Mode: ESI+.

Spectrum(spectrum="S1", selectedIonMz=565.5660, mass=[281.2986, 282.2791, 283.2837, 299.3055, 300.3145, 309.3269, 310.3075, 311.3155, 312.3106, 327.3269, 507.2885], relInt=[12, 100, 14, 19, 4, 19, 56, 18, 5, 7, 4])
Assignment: [M+H]+ of C36H72N2O2; probably N-[2-(hexadecanoylamino)ethyl]octadecanamide, CCCCCCCCCCCCCCCCCC(=O)NCCNC(=O)CCCCCCCCCCCCCCC or a near isomer. Class: Fatty Acyls. Retention 594 s.
Chance of each structure for C36H72N2O2 [M+H]+: N-[2-(hexadecanoylamino)ethyl]octadecanamide, CCCCCCCCCCCCCCCCCC(=O)NCCNC(=O)CCCCCCCCCCCCCCC, p=73%; not listed, p=27%
Peak assignments: 282.2791 = C18H36NO+; 299.3055 = C18H39N2O+; 309.3269 = C20H41N2+; 327.3269 = C21H43O2+

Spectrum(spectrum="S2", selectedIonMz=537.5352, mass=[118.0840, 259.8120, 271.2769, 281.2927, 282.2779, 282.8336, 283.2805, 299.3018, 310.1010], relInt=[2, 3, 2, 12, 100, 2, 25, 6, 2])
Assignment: Likely formula C34H68N2O2 ([M+H]+, ion C34H69N2O2+). This scan alone may not settle the call. Retention 607 s.
Chance of each structure for C34H68N2O2 [M+H]+: N-[2-(hexadecanoylamino)ethyl]hexadecanamide, CCCCCCCCCCCCCCCC(=O)NCCNC(=O)CCCCCCCCCCCCCCC, p=45%; not listed, p=55%
Peak assignments: 282.2779 = C18H36NO+

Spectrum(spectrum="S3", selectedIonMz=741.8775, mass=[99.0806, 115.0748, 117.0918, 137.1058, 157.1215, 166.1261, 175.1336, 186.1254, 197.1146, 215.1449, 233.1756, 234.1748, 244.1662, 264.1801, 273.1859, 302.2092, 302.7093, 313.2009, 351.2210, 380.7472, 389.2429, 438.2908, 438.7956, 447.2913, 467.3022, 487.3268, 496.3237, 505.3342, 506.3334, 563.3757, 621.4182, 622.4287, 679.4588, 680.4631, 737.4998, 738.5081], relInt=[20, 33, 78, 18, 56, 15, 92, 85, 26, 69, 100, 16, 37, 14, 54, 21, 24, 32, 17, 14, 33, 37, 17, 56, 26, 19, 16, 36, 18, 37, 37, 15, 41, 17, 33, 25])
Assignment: Small ions: 117.0918 C6H13O2+, 99.0806 C6H11O+. Retention 640 s.

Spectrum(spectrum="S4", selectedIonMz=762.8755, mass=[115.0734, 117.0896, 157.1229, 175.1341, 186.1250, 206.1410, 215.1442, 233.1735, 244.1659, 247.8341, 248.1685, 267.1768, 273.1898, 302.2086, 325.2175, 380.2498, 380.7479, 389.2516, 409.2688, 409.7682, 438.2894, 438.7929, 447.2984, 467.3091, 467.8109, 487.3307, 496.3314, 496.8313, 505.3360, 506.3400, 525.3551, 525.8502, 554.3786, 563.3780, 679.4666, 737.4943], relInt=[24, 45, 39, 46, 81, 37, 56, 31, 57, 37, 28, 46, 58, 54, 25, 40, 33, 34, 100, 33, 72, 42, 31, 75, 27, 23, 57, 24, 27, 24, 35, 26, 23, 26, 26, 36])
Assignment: Small ions: 157.1229 C9H17O2+. Retention 689 s.

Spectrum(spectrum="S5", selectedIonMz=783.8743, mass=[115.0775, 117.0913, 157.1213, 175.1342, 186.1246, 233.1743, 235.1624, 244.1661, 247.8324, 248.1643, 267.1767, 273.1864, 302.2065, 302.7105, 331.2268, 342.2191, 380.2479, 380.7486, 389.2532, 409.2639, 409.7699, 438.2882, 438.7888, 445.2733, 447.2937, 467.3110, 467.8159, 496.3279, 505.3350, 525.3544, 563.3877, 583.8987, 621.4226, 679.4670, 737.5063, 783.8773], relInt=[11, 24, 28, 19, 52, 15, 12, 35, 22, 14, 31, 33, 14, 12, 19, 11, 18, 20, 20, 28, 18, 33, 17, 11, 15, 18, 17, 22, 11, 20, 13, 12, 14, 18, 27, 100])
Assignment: Small ions: 117.0913 C6H13O2+. Retention 767 s.

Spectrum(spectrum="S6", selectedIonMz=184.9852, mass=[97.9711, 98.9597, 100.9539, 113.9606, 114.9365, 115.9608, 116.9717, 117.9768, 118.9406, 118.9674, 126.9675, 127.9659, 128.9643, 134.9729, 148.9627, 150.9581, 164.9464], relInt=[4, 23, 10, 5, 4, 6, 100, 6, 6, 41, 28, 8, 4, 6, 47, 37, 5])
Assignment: Likely inorganic or metal-containing ion. Retention 818 s.

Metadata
Acquired on: maXis
Run type: blank
Method: maXis qTOF, LC-MS/MS
Dataset: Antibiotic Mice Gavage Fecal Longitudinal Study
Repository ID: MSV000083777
